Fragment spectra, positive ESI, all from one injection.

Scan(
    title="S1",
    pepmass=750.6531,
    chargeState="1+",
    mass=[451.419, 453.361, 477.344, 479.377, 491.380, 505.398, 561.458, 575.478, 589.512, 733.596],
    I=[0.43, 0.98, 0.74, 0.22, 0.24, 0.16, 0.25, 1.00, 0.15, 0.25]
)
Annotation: Ion formula C46H88NO6+; adduct and structure open. A better scan would help confirm this. Some main peaks are unassigned, so the spectrum may be mixed. It comes off at 66.5 min.

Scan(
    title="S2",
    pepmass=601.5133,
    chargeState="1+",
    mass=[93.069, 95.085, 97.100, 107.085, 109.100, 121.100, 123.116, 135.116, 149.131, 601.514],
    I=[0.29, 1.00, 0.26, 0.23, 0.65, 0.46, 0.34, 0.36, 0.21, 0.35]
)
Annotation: Ion C39H69O4+, likely [M+H-H2O]+ of C39H70O5; structure open. It comes off at 66.6 min.
Peak formulas, by exact mass: 601.514 = C39H69O4+ (precursor) | 149.131 = C11H17+ | 135.116 = C10H15+ | 123.116 = C9H15+ | 121.100 = C9H13+ | 109.100 = C8H13+ | 107.085 = C8H11+ | 97.100 = C7H13+ | 95.085 = C7H11+ | 93.069 = C7H9+

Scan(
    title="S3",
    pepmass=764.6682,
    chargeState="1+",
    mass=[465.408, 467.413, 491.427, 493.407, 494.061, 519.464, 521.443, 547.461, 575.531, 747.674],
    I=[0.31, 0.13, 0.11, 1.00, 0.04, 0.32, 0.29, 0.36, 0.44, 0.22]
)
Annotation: Best ion formula, uncertain: C47H90NO6+. It comes off at 67.0 min.

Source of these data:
Source: Mus musculus
Strain: C57BL/6J
Method: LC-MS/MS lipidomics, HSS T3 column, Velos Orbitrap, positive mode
Material: lung
Study: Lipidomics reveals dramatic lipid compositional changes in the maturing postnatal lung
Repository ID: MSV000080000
